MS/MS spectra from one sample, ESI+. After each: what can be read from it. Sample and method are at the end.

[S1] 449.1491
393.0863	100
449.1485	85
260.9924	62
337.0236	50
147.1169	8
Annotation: Precursor loses C4H8 to 393.0863. By mass alone: 147.1169 C11H15+. Tentative formulas, best first: C20H25N4O6S+ 0.16. Retention time: 5.0 min.

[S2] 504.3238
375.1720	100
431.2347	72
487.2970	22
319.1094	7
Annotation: Ion formula probably C29H47NO4P+. Retention time: 5.2 min.
Peak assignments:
  487.2970 C29H44O4P+
  431.2347 C25H36O4P+
  375.1720 C21H28O4P+
  319.1094 C17H20O4P+
Candidates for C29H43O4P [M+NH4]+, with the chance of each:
  47% CC(C)(C)c1cc2c(c(C(C)(C)C)c1)OP(=O)(O)Oc1c(cc(C(C)(C)C)cc1C(C)(C)C)C2
  53% not listed

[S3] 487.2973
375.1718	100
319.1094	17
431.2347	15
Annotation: [M+H]+ of C29H43O4P; best candidate, uncertain: CC(C)(C)c1cc2c(c(C(C)(C)C)c1)OP(=O)(O)Oc1c(cc(C(C)(C)C)cc1C(C)(C)C)C2. Class: Organic phosphoric acids and derivatives. Retention time: 5.3 min.
Peak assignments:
  431.2347 C25H36O4P+
  375.1718 C21H28O4P+
  319.1094 C17H20O4P+
Candidates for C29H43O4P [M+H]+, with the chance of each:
  54% CC(C)(C)c1cc2c(c(C(C)(C)C)c1)OP(=O)(O)Oc1c(cc(C(C)(C)C)cc1C(C)(C)C)C2
  4% CC(C)(C)c1ccc2c(C(C)(C)C)c1Cc1c(C(C)(C)C)ccc(c1C(C)(C)C)OP(=O)(O)O2
  4% COP1(=O)Oc2c(cc(C(C)(C)C)cc2C(C)(C)C)-c2cc(C(C)(C)C)cc(C(C)(C)C)c2O1
  4% CC(C)(C)c1cc2c(c(C(C)(C)C)c1)Cc1c(cc(C(C)(C)C)cc1C(C)(C)C)OP(=O)(O)O2
  34% not listed

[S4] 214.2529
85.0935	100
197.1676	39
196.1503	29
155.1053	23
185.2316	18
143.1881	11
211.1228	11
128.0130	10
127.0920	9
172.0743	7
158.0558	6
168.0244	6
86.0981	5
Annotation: Ion formula probably C14H32N+. Much of the strong signal is not assigned to this ion. Retention time: 5.8 min.

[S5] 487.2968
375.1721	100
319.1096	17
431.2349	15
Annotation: [M+H]+ of C29H43O4P; best candidate, uncertain: CC(C)(C)c1cc2c(c(C(C)(C)C)c1)OP(=O)(O)Oc1c(cc(C(C)(C)C)cc1C(C)(C)C)C2. Retention time: 5.9 min.
Peak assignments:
  431.2349 C25H36O4P+
  375.1721 C21H28O4P+
  319.1096 C17H20O4P+
Candidates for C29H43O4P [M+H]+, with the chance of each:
  53% CC(C)(C)c1cc2c(c(C(C)(C)C)c1)OP(=O)(O)Oc1c(cc(C(C)(C)C)cc1C(C)(C)C)C2
  4% CC(C)(C)c1ccc2c(C(C)(C)C)c1Cc1c(C(C)(C)C)ccc(c1C(C)(C)C)OP(=O)(O)O2
  4% COP1(=O)Oc2c(cc(C(C)(C)C)cc2C(C)(C)C)-c2cc(C(C)(C)C)cc(C(C)(C)C)c2O1
  4% CC(C)(C)c1cc2c(c(C(C)(C)C)c1)Cc1c(cc(C(C)(C)C)cc1C(C)(C)C)OP(=O)(O)O2
  35% not listed

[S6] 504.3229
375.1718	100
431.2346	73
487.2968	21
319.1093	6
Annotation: Ion formula probably C29H47NO4P+. Retention time: 6.0 min.
Peak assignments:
  487.2968 C29H44O4P+
  431.2346 C25H36O4P+
  375.1718 C21H28O4P+
  319.1093 C17H20O4P+
Candidates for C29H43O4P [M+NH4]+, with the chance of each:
  47% CC(C)(C)c1cc2c(c(C(C)(C)C)c1)OP(=O)(O)Oc1c(cc(C(C)(C)C)cc1C(C)(C)C)C2
  53% not listed

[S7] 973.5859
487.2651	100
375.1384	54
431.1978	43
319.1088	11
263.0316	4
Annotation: Ion formula probably C58H87O8P2+. This scan alone may not settle the call. Retention time: 6.0 min.
Peak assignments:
  487.2651 C35H35O2+
  375.1384 C27H19O2+
  319.1088 C17H20O4P+
Candidates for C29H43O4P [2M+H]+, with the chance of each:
  30% CC(C)(C)c1cc2c(c(C(C)(C)C)c1)OP(=O)(O)Oc1c(cc(C(C)(C)C)cc1C(C)(C)C)C2
  70% not listed

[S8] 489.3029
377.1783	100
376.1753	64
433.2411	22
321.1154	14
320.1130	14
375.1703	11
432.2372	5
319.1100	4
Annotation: Ion formula probably C29H44O4P+. What was isolated is the M+2 isotope of that ion. Retention time: 6.2 min.

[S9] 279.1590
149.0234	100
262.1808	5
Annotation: C16H23O4+; most likely C16H22O4 as [M+H]+. No structure assigned. Class: Benzene and substituted derivatives. Retention time: 6.4 min.
Peak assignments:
  149.0234 C8H5O3+
Candidates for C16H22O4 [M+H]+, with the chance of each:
  29% Dibutyl phthalate, CCCCOC(=O)c1ccccc1C(=O)OCCCC
  8% Diisobutyl phthalate, CC(C)COC(=O)c1ccccc1C(=O)OCC(C)C
  6% Octyl hydrogen phthalate, CCCCCCCCOC(=O)c1ccccc1C(=O)O
  57% not listed

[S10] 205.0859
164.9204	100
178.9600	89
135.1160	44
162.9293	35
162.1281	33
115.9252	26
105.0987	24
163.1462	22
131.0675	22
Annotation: Reads as inorganic or metal-containing ion. Retention time: 6.4 min.

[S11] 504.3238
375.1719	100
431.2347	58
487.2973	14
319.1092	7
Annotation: Ion formula probably C29H47NO4P+. Retention time: 6.5 min.
Peak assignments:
  487.2973 C29H44O4P+
  431.2347 C25H36O4P+
  375.1719 C21H28O4P+
  319.1092 C17H20O4P+
Candidates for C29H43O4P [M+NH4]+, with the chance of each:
  47% CC(C)(C)c1cc2c(c(C(C)(C)C)c1)OP(=O)(O)Oc1c(cc(C(C)(C)C)cc1C(C)(C)C)C2
  53% not listed

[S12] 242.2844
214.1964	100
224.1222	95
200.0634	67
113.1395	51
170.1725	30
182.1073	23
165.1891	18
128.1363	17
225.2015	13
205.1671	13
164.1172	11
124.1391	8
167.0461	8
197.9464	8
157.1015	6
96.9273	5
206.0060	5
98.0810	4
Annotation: Ion formula probably C16H36N+. Retention time: 7.0 min.

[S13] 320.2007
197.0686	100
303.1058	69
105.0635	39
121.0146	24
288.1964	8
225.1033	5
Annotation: The ion is C22H26NO+. This scan alone may not settle the call. Much of the strong signal is not assigned to this ion. Retention time: 7.2 min.

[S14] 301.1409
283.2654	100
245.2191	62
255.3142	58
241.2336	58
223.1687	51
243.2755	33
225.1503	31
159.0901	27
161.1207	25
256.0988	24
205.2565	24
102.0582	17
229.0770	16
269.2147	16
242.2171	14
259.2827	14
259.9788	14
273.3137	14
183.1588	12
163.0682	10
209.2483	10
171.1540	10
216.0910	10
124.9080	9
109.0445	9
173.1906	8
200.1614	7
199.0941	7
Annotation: The ion is C16H22NaO4+. Another ion of the same compound would help confirm this. Retention time: 7.4 min.

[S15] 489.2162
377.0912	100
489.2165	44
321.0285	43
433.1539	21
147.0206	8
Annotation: Precursor loses C4H8 to 433.1539. Tentative formulas, best first: C23H39O7P2+ 0.37. Retention time: 7.5 min.

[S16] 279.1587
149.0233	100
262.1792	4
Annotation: C16H23O4+; most likely C16H22O4 as [M+H]+. No structure assigned. Class: Benzene and substituted derivatives. Retention time: 7.6 min.
Peak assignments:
  149.0233 C8H5O3+
Candidates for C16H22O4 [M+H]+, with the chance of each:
  29% Diisobutyl phthalate, CC(C)COC(=O)c1ccccc1C(=O)OCC(C)C
  7% Dibutyl phthalate, CCCCOC(=O)c1ccccc1C(=O)OCCCC
  6% Octyl hydrogen phthalate, CCCCCCCCOC(=O)c1ccccc1C(=O)O
  58% not listed

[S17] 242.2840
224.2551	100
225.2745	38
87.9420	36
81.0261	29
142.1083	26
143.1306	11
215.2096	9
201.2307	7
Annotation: The ion is C16H36N+. Much of the strong signal is not assigned to this ion. Retention time: 7.6 min.

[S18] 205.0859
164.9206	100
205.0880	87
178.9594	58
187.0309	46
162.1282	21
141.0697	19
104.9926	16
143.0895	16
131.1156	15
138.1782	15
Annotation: Reads as inorganic or metal-containing ion. This scan alone may not settle the call. Retention time: 7.7 min.

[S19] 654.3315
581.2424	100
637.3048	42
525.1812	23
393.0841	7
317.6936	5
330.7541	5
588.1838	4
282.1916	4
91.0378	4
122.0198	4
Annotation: Ion formula probably C33H54NO8P2+. Retention time: 7.8 min.
Peak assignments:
  637.3048 C33H51O8P2+
  581.2424 C29H43O8P2+
  525.1812 C25H35O8P2+
Candidates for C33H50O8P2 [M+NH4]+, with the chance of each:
  33% CC(C)(C)c1ccc(OP2(=O)OCC3(CO2)COP(=O)(Oc2ccc(C(C)(C)C)cc2C(C)(C)C)OC3)c(C(C)(C)C)c1
  67% not listed

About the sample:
Species: Homo sapiens
Acquired on: LTQ Orbitrap Velos
Study design: Lipidomics of human cell lines to see how Zika virus infection changes host lipids, especially sphingolipids. Huh7 cells were mock or Zika infected for 24 and 48 h, HEK293T cells expressed ZIKV NS4B versus empty vector, and Huh7 cells were treated with sphingolipid synthesis inhibitors versus vehicle.
Material: cultured cells (lipid extract)
Time: 24 h post infection
Strain: Huh7 cell line
Method: positive ion mode lipidomics, LC-MS/MS
Treatment: Zika virus infection
Project: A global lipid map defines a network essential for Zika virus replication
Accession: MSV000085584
